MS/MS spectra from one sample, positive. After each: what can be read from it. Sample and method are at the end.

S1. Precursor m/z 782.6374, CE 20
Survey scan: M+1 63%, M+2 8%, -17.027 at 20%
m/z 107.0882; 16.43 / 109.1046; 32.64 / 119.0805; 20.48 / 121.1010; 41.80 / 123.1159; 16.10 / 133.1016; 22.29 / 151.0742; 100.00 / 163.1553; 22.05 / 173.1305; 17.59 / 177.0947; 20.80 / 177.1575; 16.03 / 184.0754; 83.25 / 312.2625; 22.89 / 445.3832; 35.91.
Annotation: Low-mass fragments fit 163.1553 C6H19N4O+, 133.1016 C10H13+. Observed at 6.1 min.

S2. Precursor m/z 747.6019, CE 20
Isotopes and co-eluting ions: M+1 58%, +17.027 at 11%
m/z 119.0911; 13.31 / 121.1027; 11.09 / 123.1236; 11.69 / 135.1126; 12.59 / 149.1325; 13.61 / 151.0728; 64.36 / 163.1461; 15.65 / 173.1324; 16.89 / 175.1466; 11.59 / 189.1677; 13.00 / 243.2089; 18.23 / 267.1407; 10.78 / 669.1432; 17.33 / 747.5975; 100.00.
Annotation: Low-mass fragments fit 173.1324 C13H17+, 149.1325 C11H17+, 135.1126 C5H15N2O2+. Observed at 6.1 min.

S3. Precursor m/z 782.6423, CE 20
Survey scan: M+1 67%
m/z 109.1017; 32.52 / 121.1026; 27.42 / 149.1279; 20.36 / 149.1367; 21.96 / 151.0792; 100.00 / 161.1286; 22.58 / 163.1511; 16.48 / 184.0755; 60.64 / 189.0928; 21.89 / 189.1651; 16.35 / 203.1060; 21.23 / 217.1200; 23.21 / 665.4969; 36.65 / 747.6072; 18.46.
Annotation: Precursor loses H2O + NH3 to 747.6072. Low-mass fragments fit 161.1286 C7H17N2O2+, 149.1279 C6H17N2O2+, 109.1017 C8H13+. Observed at 6.1 min.

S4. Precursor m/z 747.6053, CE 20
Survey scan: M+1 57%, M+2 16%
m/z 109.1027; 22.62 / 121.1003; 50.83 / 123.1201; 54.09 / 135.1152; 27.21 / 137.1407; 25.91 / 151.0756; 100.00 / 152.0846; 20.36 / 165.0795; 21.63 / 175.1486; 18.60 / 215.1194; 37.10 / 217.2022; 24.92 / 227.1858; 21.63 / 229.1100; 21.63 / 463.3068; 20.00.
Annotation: Not annotated. Observed at 6.1 min.

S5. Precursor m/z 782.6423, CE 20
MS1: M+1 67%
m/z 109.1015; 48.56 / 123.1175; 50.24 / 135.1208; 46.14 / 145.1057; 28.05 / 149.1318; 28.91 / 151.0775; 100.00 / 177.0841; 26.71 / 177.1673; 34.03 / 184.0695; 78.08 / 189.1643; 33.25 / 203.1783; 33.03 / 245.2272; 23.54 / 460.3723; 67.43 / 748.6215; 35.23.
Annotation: Low-mass fragments fit 149.1318 C11H17+, 123.1175 C9H15+, 109.1015 C8H13+. Observed at 6.1 min.

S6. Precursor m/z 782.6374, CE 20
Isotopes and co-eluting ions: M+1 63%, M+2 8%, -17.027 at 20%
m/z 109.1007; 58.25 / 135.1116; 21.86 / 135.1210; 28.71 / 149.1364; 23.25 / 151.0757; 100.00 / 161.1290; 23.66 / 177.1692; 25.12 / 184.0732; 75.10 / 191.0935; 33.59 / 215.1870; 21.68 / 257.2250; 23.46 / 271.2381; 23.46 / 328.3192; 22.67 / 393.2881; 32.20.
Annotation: Low-mass fragments fit 109.1007 C8H13+. Observed at 6.0 min.

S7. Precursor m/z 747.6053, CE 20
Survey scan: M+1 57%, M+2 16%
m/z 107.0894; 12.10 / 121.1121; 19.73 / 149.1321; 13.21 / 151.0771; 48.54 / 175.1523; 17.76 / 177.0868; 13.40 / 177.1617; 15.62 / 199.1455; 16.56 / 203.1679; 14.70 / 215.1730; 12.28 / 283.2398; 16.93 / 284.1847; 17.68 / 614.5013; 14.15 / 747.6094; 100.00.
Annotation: Low-mass fragments fit 149.1321 C11H17+. Observed at 6.1 min.

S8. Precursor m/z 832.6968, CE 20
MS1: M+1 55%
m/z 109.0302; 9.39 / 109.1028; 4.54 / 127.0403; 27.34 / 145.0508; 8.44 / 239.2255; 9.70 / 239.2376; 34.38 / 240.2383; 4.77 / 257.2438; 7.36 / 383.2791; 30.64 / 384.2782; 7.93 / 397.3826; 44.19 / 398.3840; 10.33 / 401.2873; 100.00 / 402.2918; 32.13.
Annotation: Composition C51H94NO7+; not identified further. A better scan would help confirm this. Observed at 6.2 min.

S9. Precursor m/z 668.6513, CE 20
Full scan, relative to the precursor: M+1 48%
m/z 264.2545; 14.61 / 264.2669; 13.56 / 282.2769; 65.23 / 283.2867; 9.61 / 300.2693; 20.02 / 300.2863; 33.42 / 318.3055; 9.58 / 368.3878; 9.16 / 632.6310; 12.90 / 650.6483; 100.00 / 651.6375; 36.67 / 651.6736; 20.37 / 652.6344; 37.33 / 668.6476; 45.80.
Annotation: Composition C42H86NO4+; not identified further. A better scan would help confirm this. Observed at 6.2 min.

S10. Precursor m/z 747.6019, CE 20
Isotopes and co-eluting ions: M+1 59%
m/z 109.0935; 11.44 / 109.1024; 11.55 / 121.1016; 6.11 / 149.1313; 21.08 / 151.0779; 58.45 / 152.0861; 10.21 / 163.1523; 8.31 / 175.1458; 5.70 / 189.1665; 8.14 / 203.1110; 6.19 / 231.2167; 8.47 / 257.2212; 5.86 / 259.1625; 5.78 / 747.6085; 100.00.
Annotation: No annotation. Observed at 6.1 min.

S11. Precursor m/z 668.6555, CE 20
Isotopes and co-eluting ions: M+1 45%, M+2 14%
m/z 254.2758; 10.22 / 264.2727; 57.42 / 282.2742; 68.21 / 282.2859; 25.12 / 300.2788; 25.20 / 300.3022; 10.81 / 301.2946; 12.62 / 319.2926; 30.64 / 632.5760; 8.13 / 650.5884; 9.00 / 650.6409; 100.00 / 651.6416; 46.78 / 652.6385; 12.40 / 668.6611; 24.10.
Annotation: Composition C42H86NO4+; not identified further. A better scan would help confirm this. Much of the strong signal is not assigned to this ion. Observed at 6.1 min.

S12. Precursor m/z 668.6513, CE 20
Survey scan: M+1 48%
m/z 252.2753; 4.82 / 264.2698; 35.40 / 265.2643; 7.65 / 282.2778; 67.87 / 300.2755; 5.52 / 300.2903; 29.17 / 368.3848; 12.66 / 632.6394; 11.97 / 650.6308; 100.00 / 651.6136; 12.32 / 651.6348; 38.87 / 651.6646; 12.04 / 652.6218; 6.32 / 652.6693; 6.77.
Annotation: Composition C42H86NO4+; not identified further. Observed at 6.2 min.

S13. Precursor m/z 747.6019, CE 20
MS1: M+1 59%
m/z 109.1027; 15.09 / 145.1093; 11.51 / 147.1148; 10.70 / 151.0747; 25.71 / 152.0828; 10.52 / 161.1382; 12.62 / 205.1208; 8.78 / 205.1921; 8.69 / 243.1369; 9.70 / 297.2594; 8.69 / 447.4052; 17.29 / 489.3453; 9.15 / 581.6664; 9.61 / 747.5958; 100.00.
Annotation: No annotation. Observed at 6.1 min.

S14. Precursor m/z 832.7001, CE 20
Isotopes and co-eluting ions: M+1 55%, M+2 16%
m/z 109.0289; 10.26 [C6H5O2+] / 109.1013; 5.26 [C8H13+] / 127.0407; 20.65 / 145.0511; 5.85 / 239.2279; 14.50 / 239.2404; 23.88 / 240.2405; 6.59 / 257.2482; 8.78 [C16H33O2+] / 383.2778; 34.33 [C22H39O5+] / 384.2838; 7.17 / 397.3800; 44.43 / 398.3817; 8.14 / 401.2889; 100.00 [C22H41O6+] / 402.2913; 20.34.
Annotation: [M+NH4]+ of C51H90O7; probably Sitoindoside I, CCCCCCCCCCCCCCCC(=O)OCC1OC(OC2CCC3(C)C(=CCC4C3CCC3(C)C(C(C)CCC(CC)C(C)C)CCC43)C2)C(O)C(O)C1O or a near isomer. A better scan would help confirm this. Observed at 6.2 min.
Structure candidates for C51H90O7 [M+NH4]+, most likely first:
Sitoindoside I, CCCCCCCCCCCCCCCC(=O)OCC1OC(OC2CCC3(C)C(=CCC4C3CCC3(C)C(C(C)CCC(CC)C(C)C)CCC43)C2)C(O)C(O)C1O (7%)
CCCCCCCCCCCCCCCC(=O)OC1C(CO)OC(OC2CCC3(C)C(=CCC4C3CCC3(C)C(C(C)CCC(CC)C(C)C)CCC43)C2)C(O)C1O (3%)
CCCCCCCCCCCCCCCC(=O)OC1C(OC2CCC3(C)C(=CCC4C3CCC3(C)C(C(C)CCC(CC)C(C)C)CCC43)C2)OC(CO)C(O)C1O (3%)
CCCCCCCCCCCCCCCC(=O)OC1C(O)C(CO)OC(OC2CCC3(C)C(=CCC4C3CCC3(C)C(C(C)CCC(CC)C(C)C)CCC43)C2)C1O (3%)
not listed (84%)

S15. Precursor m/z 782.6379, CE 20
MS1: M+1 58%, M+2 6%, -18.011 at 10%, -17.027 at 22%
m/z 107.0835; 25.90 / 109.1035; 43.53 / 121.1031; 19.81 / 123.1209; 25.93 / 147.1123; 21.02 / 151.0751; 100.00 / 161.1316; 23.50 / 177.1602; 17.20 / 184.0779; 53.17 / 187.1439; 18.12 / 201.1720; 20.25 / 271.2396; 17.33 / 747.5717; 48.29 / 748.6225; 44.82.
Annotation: Low-mass fragments fit 147.1123 C6H15N2O2+. Observed at 6.1 min.

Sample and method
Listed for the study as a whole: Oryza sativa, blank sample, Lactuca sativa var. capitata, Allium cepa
Mass spectrometer: Waters Xevo G2 Q-Tof
This injection: tissue: leaf, stem; organism: Cucumis melo; cultivar: Katsura ooshirouri; growth med: soil (promix and vermiculite)
Study: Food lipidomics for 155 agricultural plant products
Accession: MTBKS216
